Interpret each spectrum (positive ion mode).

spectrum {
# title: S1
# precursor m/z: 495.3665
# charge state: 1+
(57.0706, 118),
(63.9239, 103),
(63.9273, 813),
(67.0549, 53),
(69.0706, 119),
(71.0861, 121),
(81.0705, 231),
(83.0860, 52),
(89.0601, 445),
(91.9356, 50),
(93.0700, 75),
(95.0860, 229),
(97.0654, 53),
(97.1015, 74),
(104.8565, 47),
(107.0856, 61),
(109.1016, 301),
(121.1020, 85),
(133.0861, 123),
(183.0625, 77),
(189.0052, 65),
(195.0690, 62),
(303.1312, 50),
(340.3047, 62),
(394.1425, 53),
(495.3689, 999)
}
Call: Fragments with one fitting formula: 109.1016 C8H13+, 107.0856 C8H11+, 97.1015 C7H13+, 97.0654 C6H9O+, 95.0860 C7H11+, 93.0700 C7H9+, 89.0601 C4H9O2+, 83.0860 C6H11+, 81.0705 C6H9+, 71.0861 C5H11+, 69.0706 C5H9+, 67.0549 C5H7+, 57.0706 C4H9+. Eluted at 459 s.

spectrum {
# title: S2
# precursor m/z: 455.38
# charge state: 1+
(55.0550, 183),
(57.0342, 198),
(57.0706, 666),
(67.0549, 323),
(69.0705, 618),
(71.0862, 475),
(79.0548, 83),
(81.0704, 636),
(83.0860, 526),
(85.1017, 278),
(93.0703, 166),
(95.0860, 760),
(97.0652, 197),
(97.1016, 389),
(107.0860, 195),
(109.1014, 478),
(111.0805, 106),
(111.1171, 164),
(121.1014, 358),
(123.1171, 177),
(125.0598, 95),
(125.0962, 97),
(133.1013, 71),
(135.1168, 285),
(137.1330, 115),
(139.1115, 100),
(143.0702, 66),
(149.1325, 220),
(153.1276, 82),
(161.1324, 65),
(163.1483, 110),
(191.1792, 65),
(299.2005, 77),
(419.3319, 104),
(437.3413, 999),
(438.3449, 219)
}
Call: Fragments with one fitting formula: 163.1483 C12H19+, 161.1324 C12H17+, 153.1276 C10H17O+, 149.1325 C11H17+, 143.0702 C7H11O3+, 137.1330 C10H17+, 125.0962 C8H13O+, 125.0598 C7H9O2+, 111.1171 C8H15+, 111.0805 C7H11O+, 109.1014 C8H13+, 107.0860 C8H11+, 97.1016 C7H13+, 97.0652 C6H9O+, 95.0860 C7H11+, 93.0703 C7H9+, 85.1017 C6H13+, 83.0860 C6H11+, 81.0704 C6H9+, 79.0548 C6H7+, 71.0862 C5H11+, 69.0705 C5H9+, 67.0549 C5H7+, 57.0706 C4H9+, 57.0342 C3H5O+, 55.0550 C4H7+. Eluted at 459 s.

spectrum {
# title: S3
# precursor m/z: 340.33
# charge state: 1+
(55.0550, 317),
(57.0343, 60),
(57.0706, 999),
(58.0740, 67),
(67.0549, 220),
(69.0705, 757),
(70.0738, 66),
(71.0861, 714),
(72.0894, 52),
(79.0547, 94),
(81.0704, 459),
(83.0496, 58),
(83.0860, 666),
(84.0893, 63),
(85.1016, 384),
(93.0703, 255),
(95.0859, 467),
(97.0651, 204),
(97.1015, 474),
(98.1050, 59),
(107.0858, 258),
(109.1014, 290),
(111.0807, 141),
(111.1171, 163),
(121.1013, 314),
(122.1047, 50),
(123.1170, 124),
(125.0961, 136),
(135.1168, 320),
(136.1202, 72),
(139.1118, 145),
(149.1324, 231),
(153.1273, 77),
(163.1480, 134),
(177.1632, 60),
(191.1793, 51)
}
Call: Fragments with one fitting formula: 139.1118 C9H15O+, 125.0961 C8H13O+, 111.1171 C8H15+, 111.0807 C7H11O+, 109.1014 C8H13+, 107.0858 C8H11+, 97.1015 C7H13+, 97.0651 C6H9O+, 95.0859 C7H11+, 93.0703 C7H9+, 85.1016 C6H13+, 83.0860 C6H11+, 83.0496 C5H7O+, 81.0704 C6H9+, 79.0547 C6H7+, 71.0861 C5H11+, 69.0705 C5H9+, 67.0549 C5H7+, 57.0706 C4H9+, 55.0550 C4H7+. Eluted at 459 s.

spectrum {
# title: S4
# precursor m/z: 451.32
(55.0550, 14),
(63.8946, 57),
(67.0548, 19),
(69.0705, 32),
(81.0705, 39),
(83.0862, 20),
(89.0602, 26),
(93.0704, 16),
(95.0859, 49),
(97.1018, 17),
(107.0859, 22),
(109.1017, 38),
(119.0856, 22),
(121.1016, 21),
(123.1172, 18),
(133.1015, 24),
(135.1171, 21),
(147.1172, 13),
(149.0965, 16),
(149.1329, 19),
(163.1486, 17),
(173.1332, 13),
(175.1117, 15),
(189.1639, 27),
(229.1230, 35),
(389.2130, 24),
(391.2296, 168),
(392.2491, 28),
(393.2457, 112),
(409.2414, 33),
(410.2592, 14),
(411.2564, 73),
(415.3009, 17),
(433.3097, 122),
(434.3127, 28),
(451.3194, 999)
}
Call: Fragments with one fitting formula: 173.1332 C13H17+, 163.1486 C12H19+, 149.1329 C11H17+, 149.0965 C10H13O+, 147.1172 C11H15+, 119.0856 C9H11+, 109.1017 C8H13+, 107.0859 C8H11+, 97.1018 C7H13+, 95.0859 C7H11+, 93.0704 C7H9+, 89.0602 C4H9O2+, 83.0862 C6H11+, 81.0705 C6H9+, 69.0705 C5H9+, 67.0548 C5H7+, 55.0550 C4H7+. Eluted at 459 s.

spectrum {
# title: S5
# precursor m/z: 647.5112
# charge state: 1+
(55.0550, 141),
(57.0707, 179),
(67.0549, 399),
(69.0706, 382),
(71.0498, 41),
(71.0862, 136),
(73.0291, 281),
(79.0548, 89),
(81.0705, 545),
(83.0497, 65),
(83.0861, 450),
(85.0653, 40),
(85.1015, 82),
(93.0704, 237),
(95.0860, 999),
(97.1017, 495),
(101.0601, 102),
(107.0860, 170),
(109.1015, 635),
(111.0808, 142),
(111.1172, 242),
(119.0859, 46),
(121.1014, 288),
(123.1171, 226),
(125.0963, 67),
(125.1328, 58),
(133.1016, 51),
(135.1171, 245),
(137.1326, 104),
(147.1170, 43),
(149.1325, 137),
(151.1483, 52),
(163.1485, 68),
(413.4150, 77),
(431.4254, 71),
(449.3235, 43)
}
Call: Fragments with one fitting formula: 163.1485 C12H19+, 151.1483 C11H19+, 149.1325 C11H17+, 137.1326 C10H17+, 125.1328 C9H17+, 125.0963 C8H13O+, 111.1172 C8H15+, 111.0808 C7H11O+, 109.1015 C8H13+, 107.0860 C8H11+, 101.0601 C5H9O2+, 97.1017 C7H13+, 95.0860 C7H11+, 93.0704 C7H9+, 85.1015 C6H13+, 83.0861 C6H11+, 83.0497 C5H7O+, 81.0705 C6H9+, 79.0548 C6H7+, 73.0291 C3H5O2+, 71.0862 C5H11+, 69.0706 C5H9+, 67.0549 C5H7+, 55.0550 C4H7+. Eluted at 460 s.

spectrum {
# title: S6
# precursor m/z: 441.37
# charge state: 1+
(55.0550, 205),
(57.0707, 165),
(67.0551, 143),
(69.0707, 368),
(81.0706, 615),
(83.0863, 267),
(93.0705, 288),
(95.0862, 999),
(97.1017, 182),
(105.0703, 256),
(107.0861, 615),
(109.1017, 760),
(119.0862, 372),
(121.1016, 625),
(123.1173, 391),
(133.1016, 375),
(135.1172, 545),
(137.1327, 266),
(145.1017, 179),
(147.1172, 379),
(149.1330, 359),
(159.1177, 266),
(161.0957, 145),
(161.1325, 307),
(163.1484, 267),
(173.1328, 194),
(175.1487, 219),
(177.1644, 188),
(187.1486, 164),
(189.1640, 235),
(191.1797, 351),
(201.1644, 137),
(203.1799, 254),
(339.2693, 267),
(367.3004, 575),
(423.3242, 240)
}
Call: Fragments with one fitting formula: 173.1328 C13H17+, 163.1484 C12H19+, 161.1325 C12H17+, 159.1177 C12H15+, 149.1330 C11H17+, 147.1172 C11H15+, 145.1017 C11H13+, 137.1327 C10H17+, 119.0862 C9H11+, 109.1017 C8H13+, 107.0861 C8H11+, 105.0703 C8H9+, 97.1017 C7H13+, 95.0862 C7H11+, 93.0705 C7H9+, 83.0863 C6H11+, 81.0706 C6H9+. Eluted at 460 s.

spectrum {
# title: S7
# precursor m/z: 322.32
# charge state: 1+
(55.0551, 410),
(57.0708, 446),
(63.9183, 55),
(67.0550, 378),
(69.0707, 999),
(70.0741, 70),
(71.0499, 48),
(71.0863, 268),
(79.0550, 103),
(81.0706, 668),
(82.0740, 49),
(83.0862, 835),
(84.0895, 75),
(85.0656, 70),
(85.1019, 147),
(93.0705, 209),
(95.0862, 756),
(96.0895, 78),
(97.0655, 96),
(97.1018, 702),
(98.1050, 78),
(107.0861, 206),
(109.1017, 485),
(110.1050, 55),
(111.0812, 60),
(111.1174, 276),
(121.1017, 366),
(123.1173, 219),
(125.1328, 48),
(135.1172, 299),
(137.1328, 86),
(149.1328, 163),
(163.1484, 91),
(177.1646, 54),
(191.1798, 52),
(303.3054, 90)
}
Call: Fragments with one fitting formula: 163.1484 C12H19+, 137.1328 C10H17+, 111.1174 C8H15+, 111.0812 C7H11O+, 109.1017 C8H13+, 107.0861 C8H11+, 97.1018 C7H13+, 97.0655 C6H9O+, 95.0862 C7H11+, 93.0705 C7H9+, 85.1019 C6H13+, 85.0656 C5H9O+, 83.0862 C6H11+, 81.0706 C6H9+, 79.0550 C6H7+, 71.0863 C5H11+. Eluted at 460 s.

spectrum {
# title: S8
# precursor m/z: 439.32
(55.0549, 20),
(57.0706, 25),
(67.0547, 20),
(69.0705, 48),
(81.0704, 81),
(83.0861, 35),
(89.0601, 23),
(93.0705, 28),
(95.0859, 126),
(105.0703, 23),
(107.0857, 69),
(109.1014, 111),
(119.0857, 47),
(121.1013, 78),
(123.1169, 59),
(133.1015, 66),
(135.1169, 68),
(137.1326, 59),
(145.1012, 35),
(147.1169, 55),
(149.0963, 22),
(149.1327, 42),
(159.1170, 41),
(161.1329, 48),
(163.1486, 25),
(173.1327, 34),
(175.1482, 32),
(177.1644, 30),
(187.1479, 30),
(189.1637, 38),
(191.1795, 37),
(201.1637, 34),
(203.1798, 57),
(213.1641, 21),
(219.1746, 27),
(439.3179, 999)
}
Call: Fragments with one fitting formula: 173.1327 C13H17+, 163.1486 C12H19+, 161.1329 C12H17+, 159.1170 C12H15+, 149.1327 C11H17+, 149.0963 C10H13O+, 147.1169 C11H15+, 145.1012 C11H13+, 137.1326 C10H17+, 119.0857 C9H11+, 109.1014 C8H13+, 107.0857 C8H11+, 105.0703 C8H9+, 95.0859 C7H11+, 93.0705 C7H9+, 89.0601 C4H9O2+, 83.0861 C6H11+, 81.0704 C6H9+, 69.0705 C5H9+, 67.0547 C5H7+, 57.0706 C4H9+, 55.0549 C4H7+. Eluted at 462 s.

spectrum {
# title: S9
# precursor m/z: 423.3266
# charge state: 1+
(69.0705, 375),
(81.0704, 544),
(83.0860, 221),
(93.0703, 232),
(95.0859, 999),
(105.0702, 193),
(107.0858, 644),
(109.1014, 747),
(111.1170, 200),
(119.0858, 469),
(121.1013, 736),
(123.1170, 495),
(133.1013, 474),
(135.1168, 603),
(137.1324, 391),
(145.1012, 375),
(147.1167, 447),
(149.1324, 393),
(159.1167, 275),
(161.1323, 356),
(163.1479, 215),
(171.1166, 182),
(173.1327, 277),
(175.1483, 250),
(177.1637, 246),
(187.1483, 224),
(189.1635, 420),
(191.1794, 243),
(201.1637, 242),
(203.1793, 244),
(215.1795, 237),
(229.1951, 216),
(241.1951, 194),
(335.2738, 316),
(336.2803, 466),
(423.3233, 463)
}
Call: Fragments with one fitting formula: 173.1327 C13H17+, 171.1166 C13H15+, 163.1479 C12H19+, 161.1323 C12H17+, 159.1167 C12H15+, 149.1324 C11H17+, 147.1167 C11H15+, 145.1012 C11H13+, 137.1324 C10H17+, 119.0858 C9H11+, 111.1170 C8H15+, 109.1014 C8H13+, 107.0858 C8H11+, 105.0702 C8H9+, 95.0859 C7H11+, 93.0703 C7H9+, 83.0860 C6H11+, 81.0704 C6H9+, 69.0705 C5H9+. Eluted at 462 s.

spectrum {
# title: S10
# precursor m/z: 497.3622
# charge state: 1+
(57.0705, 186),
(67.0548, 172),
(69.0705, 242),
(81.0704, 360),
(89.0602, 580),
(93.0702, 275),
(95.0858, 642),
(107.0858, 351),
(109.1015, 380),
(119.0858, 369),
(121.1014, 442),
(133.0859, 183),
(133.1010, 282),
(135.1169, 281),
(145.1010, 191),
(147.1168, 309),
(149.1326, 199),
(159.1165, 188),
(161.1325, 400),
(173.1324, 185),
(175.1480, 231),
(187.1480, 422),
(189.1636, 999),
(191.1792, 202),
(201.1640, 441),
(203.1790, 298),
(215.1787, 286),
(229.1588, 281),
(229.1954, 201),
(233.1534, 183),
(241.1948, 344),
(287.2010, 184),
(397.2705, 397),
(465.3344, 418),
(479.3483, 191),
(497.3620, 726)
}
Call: Fragments with one fitting formula: 173.1324 C13H17+, 161.1325 C12H17+, 159.1165 C12H15+, 149.1326 C11H17+, 147.1168 C11H15+, 145.1010 C11H13+, 119.0858 C9H11+, 109.1015 C8H13+, 107.0858 C8H11+, 95.0858 C7H11+, 93.0702 C7H9+, 89.0602 C4H9O2+, 81.0704 C6H9+, 69.0705 C5H9+, 67.0548 C5H7+, 57.0705 C4H9+. Eluted at 463 s.

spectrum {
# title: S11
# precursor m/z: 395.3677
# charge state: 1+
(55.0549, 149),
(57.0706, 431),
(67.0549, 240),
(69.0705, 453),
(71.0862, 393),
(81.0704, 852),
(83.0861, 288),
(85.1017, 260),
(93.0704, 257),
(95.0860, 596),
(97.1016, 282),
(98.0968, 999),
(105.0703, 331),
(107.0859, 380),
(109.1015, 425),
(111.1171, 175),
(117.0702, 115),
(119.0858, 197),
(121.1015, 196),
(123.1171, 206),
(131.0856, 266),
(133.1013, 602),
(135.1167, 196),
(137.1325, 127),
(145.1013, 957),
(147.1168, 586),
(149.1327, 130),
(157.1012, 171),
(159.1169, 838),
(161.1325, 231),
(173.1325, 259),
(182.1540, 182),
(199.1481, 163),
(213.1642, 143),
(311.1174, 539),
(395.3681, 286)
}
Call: Fragments with one fitting formula: 173.1325 C13H17+, 161.1325 C12H17+, 159.1169 C12H15+, 157.1012 C12H13+, 149.1327 C11H17+, 147.1168 C11H15+, 145.1013 C11H13+, 137.1325 C10H17+, 131.0856 C10H11+, 119.0858 C9H11+, 117.0702 C9H9+, 111.1171 C8H15+, 109.1015 C8H13+, 107.0859 C8H11+, 105.0703 C8H9+, 98.0968 C6H12N+, 97.1016 C7H13+, 95.0860 C7H11+, 93.0704 C7H9+, 85.1017 C6H13+, 83.0861 C6H11+, 81.0704 C6H9+, 71.0862 C5H11+, 69.0705 C5H9+, 67.0549 C5H7+, 57.0706 C4H9+, 55.0549 C4H7+. Eluted at 464 s.

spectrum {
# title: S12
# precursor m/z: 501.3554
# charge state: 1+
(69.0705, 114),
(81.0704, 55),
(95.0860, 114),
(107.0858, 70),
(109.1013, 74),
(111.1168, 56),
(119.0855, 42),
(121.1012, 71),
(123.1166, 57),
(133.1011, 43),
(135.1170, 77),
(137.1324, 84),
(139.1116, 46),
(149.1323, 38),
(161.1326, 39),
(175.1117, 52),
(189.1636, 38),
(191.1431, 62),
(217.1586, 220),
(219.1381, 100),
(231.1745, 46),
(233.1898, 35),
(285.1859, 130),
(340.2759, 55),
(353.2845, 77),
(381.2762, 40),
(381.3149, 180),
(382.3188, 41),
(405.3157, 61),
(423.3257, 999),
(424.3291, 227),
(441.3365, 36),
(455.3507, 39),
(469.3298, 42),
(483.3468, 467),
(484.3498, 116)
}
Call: Fragments with one fitting formula: 137.1324 C10H17+, 111.1168 C8H15+, 109.1013 C8H13+, 107.0858 C8H11+, 95.0860 C7H11+, 81.0704 C6H9+, 69.0705 C5H9+. Eluted at 464 s.

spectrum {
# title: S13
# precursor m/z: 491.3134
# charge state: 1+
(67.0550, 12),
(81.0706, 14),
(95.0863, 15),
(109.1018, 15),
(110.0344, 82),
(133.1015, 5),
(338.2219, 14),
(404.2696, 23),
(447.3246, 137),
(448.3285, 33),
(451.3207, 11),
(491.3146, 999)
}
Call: Fragments with one fitting formula: 109.1018 C8H13+, 95.0863 C7H11+, 81.0706 C6H9+, 67.0550 C5H7+. Eluted at 465 s.

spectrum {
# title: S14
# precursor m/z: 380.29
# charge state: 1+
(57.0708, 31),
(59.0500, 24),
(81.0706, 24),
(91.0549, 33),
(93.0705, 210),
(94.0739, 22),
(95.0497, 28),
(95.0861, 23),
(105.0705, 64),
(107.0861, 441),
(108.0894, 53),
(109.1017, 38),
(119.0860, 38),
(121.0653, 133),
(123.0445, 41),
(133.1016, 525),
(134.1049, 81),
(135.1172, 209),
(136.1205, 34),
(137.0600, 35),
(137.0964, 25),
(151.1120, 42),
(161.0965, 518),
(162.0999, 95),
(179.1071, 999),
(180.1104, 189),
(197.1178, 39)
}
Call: Fragments with one fitting formula: 121.0653 C8H9O+, 107.0861 C8H11+, 105.0705 C8H9+, 93.0705 C7H9+. Eluted at 465 s.

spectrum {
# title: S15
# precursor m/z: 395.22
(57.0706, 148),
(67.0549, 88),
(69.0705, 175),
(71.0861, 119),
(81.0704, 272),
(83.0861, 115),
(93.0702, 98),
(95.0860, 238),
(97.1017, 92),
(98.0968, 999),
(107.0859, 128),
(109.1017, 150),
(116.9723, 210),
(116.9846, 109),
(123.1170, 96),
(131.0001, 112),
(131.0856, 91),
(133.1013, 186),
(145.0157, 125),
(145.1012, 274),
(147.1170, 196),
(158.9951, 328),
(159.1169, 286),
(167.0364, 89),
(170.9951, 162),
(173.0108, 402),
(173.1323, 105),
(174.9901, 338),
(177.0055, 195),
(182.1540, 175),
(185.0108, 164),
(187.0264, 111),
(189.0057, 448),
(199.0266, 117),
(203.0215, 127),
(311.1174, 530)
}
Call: Fragments with one fitting formula: 173.1323 C13H17+, 159.1169 C12H15+, 147.1170 C11H15+, 145.1012 C11H13+, 131.0856 C10H11+, 109.1017 C8H13+, 107.0859 C8H11+, 98.0968 C6H12N+, 97.1017 C7H13+, 95.0860 C7H11+, 93.0702 C7H9+, 83.0861 C6H11+, 81.0704 C6H9+, 71.0861 C5H11+, 69.0705 C5H9+, 67.0549 C5H7+, 57.0706 C4H9+. Eluted at 465 s.

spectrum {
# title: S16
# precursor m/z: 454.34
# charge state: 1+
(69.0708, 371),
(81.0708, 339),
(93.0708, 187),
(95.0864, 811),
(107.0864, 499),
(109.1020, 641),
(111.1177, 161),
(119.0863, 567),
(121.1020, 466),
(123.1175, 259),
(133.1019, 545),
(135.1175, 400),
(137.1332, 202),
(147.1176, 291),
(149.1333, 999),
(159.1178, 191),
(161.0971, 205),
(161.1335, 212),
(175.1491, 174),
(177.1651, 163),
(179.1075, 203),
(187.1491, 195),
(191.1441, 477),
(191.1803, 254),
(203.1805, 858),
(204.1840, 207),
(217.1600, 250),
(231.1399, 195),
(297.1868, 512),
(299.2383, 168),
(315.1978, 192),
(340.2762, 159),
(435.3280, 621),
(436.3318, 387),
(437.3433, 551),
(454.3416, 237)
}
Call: C30H45O3+; most likely C30H44O3 as [M+H]+. No structure assigned. What was isolated is the M+1 isotope of that ion. Confidence 0.81. Eluted at 466 s.

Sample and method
Sample origin: Euphorbiaceae
MS platform: Q-Exactive Plus
Preparation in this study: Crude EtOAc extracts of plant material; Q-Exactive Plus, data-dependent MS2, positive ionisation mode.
Method: Q-Exactive Plus, ddMS2, positive mode
Setting: New Caledonia
Extract: ethyl acetate
Material: plant crude extract
Project: New Caledonian Euphorbiaceae part1
